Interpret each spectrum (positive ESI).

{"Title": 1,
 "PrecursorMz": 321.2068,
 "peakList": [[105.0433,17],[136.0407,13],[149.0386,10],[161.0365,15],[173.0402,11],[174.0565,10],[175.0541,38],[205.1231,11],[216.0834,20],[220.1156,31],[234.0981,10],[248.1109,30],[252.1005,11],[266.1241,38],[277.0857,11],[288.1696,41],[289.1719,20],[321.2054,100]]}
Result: No confident formula. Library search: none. tR 175 s.

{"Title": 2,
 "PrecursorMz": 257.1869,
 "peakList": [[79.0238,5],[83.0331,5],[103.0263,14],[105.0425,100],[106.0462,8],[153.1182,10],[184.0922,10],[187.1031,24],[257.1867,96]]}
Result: Tentative formulas, best first: C13H25N2O3+ 0.08. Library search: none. tR 220 s.

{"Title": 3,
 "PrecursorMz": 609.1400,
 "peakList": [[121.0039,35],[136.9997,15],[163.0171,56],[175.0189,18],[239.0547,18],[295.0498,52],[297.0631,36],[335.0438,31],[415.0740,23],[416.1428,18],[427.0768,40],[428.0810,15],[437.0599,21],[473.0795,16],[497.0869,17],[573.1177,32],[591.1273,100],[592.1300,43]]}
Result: Mass differences fit H2O to 591.1273, 2 H2O to 573.1177. Tentative formulas, best first: C20H30N2NaO18+ 0.15. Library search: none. tR 183 s.

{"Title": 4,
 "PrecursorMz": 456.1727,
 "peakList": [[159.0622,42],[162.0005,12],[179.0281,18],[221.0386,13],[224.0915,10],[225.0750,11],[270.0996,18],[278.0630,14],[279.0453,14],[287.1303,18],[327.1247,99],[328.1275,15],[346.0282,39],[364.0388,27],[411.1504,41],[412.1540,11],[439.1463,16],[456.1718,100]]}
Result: Mass differences fit NH3 to 439.1463, CH3NO to 411.1504. Tentative formulas, best first: C21H27N3NaO7+ 0.09. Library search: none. tR 187 s.

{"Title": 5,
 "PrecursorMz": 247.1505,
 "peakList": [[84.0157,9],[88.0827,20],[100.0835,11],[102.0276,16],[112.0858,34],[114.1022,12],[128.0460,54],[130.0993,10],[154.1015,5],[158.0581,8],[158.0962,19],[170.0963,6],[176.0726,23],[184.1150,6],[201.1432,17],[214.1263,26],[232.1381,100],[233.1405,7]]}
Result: Small ions: 114.1022 C5H12N3+. No confident formula. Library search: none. tR 32 s.

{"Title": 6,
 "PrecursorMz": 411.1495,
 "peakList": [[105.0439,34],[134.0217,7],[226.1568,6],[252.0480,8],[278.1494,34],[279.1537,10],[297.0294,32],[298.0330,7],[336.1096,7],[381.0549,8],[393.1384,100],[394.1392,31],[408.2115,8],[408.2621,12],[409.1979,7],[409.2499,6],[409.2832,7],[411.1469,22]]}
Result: Mass differences fit H2O to 393.1384. Small ions: 105.0439 C6H5N2+. Tentative formulas, best first: C21H23N4O3S+ 0.17. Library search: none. tR 220 s.

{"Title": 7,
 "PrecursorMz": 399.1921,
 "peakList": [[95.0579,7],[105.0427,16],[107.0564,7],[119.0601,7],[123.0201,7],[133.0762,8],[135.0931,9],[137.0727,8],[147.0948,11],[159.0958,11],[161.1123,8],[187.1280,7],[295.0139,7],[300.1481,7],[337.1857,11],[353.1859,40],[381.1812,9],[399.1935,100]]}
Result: C22H27N2O5+; most likely C22H26N2O5 as [M+H]+. No structure assigned. tR 184 s.

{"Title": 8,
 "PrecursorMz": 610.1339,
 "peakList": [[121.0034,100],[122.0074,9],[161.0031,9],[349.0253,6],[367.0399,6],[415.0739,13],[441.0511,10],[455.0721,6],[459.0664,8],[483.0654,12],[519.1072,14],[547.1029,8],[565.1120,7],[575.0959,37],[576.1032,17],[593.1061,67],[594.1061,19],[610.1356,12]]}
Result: Mass differences fit NH3 to 593.1061, H2O + NH3 to 575.0959. No confident formula. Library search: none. tR 177 s.

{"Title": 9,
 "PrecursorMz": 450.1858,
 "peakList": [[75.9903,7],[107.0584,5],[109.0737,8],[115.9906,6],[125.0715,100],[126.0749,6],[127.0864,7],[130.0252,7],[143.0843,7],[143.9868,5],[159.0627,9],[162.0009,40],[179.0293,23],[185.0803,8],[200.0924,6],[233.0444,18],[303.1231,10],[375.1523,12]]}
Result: Mass differences fit C2H5NO2 to 375.1523. Small ions: 125.0715 C6H9N2O+. No confident formula. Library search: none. tR 130 s.

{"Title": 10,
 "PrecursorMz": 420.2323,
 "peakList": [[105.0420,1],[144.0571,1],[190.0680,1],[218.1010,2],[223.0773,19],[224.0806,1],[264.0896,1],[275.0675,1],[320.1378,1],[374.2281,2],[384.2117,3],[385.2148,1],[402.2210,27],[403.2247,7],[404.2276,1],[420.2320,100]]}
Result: Mass differences fit H2O to 402.2210, 2 H2O to 384.2117. Tentative formulas, best first: C22H34N3O3S+ 0.59. The first would be C22H33N3O3S as [M+H]+. Under C22H34N3O3S+: fragment formulas: 402.2210 C22H32N3O2S+, 384.2117 C22H30N3OS+, 374.2281 C21H32N3OS+, 218.1010 C13H16NS+, 190.0680 C11H12NS+. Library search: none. tR 198 s.

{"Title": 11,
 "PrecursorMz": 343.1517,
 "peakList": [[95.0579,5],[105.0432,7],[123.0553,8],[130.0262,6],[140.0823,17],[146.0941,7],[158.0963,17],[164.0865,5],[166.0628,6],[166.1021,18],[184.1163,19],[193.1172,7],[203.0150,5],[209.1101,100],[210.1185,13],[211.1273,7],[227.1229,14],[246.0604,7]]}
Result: Small ions: 158.0963 C11H12N+, 123.0553 C6H7N2O+. Tentative formulas, best first: C16H27N2O2S2+ 0.09. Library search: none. tR 158 s.

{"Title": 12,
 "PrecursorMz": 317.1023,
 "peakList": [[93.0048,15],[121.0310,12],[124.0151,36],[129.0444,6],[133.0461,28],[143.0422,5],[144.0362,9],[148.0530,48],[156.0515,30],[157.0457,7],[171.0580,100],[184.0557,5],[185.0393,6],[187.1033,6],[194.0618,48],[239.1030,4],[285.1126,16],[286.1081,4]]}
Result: Tentative composition C17H17O6+. A better scan would help confirm this. Some main peaks are unassigned, so the spectrum may be mixed. tR 146 s.

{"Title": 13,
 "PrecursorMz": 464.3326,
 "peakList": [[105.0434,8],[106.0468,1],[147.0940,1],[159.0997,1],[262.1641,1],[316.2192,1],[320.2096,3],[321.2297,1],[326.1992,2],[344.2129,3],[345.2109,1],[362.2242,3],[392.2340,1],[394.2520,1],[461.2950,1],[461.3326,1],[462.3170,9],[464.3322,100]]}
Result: No confident formula. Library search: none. tR 239 s.

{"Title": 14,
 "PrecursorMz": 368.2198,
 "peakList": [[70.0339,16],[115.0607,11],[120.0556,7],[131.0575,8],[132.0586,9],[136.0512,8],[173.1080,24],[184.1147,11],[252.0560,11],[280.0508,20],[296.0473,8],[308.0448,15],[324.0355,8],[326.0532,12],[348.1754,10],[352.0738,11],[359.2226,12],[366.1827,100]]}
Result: Small ions: 120.0556 C6H6N3+. No confident formula. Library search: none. tR 158 s.

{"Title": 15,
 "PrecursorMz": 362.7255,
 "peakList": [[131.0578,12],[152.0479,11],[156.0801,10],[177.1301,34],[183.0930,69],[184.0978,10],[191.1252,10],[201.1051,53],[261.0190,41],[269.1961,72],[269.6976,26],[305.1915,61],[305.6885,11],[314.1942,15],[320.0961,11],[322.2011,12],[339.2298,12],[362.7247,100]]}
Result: Small ions: 156.0801 C11H10N+. No confident formula. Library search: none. tR 144 s.

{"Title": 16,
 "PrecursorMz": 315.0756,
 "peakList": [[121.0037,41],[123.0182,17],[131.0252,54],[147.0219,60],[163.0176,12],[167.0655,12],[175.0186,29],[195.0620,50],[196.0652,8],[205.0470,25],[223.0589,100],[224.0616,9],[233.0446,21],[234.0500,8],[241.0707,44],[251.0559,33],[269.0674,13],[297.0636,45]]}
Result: Mass differences fit H2O to 297.0636. Small ions: 123.0182 C5H3N2O2+. No confident formula. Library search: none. tR 62 s.

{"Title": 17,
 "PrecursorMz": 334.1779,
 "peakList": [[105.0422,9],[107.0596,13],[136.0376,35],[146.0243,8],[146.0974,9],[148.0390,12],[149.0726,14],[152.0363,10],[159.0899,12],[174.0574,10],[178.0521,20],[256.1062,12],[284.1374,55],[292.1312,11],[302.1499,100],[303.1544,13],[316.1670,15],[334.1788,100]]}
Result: Mass differences fit H2O to 316.1670, CH4O to 302.1499, C3H6 to 292.1312. Small ions: 107.0596 C6H7N2+. No confident formula. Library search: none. tR 174 s.

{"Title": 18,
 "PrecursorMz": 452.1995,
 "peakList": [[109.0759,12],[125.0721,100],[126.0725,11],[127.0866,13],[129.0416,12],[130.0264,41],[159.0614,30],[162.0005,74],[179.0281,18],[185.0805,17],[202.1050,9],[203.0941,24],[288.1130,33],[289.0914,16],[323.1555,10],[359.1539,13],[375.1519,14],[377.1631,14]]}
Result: Small ions: 127.0866 C6H11N2O+, 109.0759 C6H9N2+. No confident formula. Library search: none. tR 132 s.

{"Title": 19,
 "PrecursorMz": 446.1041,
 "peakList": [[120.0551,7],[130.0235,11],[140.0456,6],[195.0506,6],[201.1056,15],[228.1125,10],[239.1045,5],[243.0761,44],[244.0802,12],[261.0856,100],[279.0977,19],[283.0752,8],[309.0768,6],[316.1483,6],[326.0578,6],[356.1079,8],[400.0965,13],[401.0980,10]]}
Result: Mass differences fit CH2O2 to 400.0965. Small ions: 120.0551 C6H6N3+. No confident formula. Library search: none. tR 163 s.

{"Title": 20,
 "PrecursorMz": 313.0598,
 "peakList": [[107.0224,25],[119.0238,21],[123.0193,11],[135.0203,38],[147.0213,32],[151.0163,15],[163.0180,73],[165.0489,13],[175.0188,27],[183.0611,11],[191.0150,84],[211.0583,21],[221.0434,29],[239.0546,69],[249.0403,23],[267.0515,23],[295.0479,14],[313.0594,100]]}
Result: Mass differences fit H2O to 295.0479. No confident formula. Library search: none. tR 172 s.

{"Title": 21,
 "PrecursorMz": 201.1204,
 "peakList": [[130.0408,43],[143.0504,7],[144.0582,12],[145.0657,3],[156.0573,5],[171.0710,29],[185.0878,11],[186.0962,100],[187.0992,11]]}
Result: Tentative composition C10H15F2N2+. (p = 0.51). tR 143 s.
Fragment ions: m/z 186.0962 C9H12F2N2+•; m/z 185.0878 C9H11F2N2+

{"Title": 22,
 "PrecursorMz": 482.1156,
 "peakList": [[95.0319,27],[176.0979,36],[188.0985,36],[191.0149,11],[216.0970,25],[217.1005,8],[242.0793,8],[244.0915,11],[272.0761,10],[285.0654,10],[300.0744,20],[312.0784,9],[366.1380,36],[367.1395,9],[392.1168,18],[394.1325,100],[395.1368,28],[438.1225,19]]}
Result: Tentative formulas, best first: C21H25ClN3O6S+ 0.12. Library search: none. tR 144 s.

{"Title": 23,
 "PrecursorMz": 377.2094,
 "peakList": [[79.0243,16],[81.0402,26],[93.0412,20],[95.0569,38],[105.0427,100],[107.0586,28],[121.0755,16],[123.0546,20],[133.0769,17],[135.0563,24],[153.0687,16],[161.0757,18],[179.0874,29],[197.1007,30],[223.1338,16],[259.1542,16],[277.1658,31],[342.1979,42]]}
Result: Small ions: 121.0755 C7H9N2+. No confident formula. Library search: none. tR 183 s.

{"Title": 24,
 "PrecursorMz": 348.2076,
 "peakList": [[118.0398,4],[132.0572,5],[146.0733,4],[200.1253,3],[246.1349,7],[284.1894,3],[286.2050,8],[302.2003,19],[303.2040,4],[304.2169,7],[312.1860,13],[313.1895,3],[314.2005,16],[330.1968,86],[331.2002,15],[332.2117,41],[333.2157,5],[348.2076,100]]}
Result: Mass differences fit H2O to 330.1968, 2 H2O to 312.1860, CH2O2 to 302.2003. No confident formula. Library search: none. tR 200 s.

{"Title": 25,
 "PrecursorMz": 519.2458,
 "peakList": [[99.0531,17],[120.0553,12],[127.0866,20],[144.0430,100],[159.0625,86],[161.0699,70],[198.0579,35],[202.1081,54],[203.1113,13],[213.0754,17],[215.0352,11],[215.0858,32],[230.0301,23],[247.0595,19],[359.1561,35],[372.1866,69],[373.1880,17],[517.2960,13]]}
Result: Small ions: 127.0866 C6H11N2O+, 120.0553 C6H6N3+. No confident formula. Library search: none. tR 196 s.

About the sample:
Species named by the depositors: Several mushrooms species
MS platform: impact HD
This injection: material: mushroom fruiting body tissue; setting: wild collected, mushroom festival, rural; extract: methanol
Study: Mount Pisgah Mushrooms 2019 Samples
